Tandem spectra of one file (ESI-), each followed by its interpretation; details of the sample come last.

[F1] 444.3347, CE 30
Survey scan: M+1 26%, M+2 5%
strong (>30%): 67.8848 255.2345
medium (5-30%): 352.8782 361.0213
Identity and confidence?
Ion formula C24H46NO6-; adduct and structure open. A better scan would help confirm this. Much of the strong signal is not assigned to this ion. Observed at 13.1 min.

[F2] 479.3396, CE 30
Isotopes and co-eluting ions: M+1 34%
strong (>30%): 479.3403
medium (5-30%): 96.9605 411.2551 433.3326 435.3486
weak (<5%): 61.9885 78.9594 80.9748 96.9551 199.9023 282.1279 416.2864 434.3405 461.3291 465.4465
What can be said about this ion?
Tentative composition C28H47O6-. Observed at 13.1 min.

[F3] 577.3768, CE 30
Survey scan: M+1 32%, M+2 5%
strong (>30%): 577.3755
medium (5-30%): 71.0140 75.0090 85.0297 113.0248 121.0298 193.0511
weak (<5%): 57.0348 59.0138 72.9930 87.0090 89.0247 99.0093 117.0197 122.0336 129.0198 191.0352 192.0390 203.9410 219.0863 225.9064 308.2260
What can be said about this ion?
C33H53O8-; most likely C33H54O8 as [M-H]-. No structure assigned. Confidence 0.80. Observed at 13.2 min.
Peak assignments: m/z 577.3755 C33H53O8- precursor; m/z 219.0863 C9H15O6-; m/z 193.0511 C10H9O4-; m/z 191.0352 C10H7O4-; m/z 129.0198 C5H5O4-; m/z 121.0298 C7H5O2-; m/z 117.0197 C4H5O4-; m/z 113.0248 C5H5O3-; m/z 99.0093 C4H3O3-; m/z 89.0247 C3H5O3-; m/z 87.0090 C3H3O3-; m/z 85.0297 C4H5O2-; m/z 75.0090 C2H3O3-; m/z 72.9930 C2HO3-; m/z 71.0140 C3H3O2-; m/z 59.0138 C2H3O2-; m/z 57.0348 C3H5O-

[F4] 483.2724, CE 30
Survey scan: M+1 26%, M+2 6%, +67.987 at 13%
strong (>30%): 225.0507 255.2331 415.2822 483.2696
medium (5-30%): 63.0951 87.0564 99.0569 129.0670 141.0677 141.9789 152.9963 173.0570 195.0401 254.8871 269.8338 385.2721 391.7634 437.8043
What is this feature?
No formula scored well. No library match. Observed at 13.2 min.

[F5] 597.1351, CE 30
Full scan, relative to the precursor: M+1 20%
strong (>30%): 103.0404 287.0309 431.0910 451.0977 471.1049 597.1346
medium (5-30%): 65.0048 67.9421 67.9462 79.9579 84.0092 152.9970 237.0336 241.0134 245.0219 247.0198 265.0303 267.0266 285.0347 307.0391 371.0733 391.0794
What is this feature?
No formula scored well. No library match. Observed at 13.2 min.

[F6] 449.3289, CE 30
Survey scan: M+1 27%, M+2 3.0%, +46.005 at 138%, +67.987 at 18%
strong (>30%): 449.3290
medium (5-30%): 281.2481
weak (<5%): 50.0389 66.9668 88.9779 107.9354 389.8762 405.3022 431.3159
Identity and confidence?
Tentatively trihydroxycholestanoic acid, CC(CCCC(C)C1CCC2C3C(O)CC4CC(O)CCC4(C)C3CC(O)C12C)C(=O)O or a related isomer (C27H46O5, [M-H]-). Confidence 0.58. Observed at 13.2 min.
Peak assignments: m/z 449.3290 C27H45O5- precursor; m/z 431.3159 C27H43O4- (loss of H2O); m/z 405.3022 C25H41O4- (loss of C2H4O); m/z 281.2481 C18H33O2-

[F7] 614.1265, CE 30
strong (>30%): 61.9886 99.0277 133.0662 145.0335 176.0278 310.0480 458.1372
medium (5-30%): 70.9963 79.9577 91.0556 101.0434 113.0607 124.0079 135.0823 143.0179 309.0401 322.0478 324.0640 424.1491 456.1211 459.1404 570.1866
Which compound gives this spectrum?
Candidate ion formulas, none certain: C17H33N3O17PS-, score 0.21. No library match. The spectrum may be mixed. Observed at 13.2 min.

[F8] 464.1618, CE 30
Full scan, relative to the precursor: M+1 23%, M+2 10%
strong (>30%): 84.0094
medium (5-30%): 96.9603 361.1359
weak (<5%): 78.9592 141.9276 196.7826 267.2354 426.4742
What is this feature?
No formula scored well. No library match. Observed at 13.2 min.

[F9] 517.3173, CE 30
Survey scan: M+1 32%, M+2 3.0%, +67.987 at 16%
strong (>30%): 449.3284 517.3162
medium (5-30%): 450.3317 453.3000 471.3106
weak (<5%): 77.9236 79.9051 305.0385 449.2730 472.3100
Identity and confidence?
Tentative composition C28H46NaO7-. Another ion of the same compound would help confirm this. Confidence 0.71. Observed at 13.2 min.
Peak assignments: m/z 517.3162 C28H46NaO7- precursor; m/z 471.3106 C27H44NaO5- (loss of CH2O2); m/z 453.3000 C27H42NaO4- (loss of CH2O2 + H2O); m/z 449.3284 C27H45O5- (loss of CHNaO2)

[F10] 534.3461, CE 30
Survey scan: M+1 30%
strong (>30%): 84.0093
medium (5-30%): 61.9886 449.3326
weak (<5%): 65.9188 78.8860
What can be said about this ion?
Candidate ion formulas, none certain: C27H52NO7S-, score 0.24. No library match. Observed at 13.2 min.

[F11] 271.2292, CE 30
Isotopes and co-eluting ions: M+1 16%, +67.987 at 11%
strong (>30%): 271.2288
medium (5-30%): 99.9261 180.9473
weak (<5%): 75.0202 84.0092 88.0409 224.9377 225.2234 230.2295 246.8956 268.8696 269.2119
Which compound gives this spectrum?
Ion formula C16H31O3-; adduct and structure open. Observed at 13.2 min.

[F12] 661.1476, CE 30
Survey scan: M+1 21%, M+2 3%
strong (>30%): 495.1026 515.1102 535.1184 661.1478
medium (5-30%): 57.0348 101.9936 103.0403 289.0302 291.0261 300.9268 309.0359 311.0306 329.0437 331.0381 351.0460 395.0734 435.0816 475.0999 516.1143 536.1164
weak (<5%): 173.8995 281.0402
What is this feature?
No formula scored well. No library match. Observed at 13.2 min.

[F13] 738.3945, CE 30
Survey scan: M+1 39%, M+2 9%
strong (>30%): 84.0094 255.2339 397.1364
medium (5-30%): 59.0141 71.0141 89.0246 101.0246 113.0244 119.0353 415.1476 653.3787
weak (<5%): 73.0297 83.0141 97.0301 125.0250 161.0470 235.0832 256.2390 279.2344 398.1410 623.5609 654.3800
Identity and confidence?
No formula scored well. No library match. Observed at 13.3 min.

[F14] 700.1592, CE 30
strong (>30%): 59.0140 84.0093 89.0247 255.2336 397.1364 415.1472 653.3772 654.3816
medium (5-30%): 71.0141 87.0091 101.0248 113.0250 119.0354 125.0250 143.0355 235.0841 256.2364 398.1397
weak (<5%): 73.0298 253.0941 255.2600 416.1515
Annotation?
Candidate ion formulas, none certain: C36H31NO12P-, score 0.10. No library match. The spectrum may be mixed. Observed at 13.3 min.

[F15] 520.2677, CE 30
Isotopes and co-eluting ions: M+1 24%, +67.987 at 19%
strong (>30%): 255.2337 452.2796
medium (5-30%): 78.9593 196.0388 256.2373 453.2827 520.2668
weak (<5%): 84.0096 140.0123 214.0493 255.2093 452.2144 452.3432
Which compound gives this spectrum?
Candidate ion formulas, none certain: C24H43NO9P-, score 0.89. Top candidate: [M-H]- of C24H44NO9P. Under C24H43NO9P-: fragment formulas: 255.2337 C16H31O2-, 196.0388 C5H11NO5P-, 140.0123 C2H7NO4P-, 78.9593 O3P-. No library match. Observed at 13.3 min.

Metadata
Mass spectrometer: Thermo Scientific Q Exactive Plus
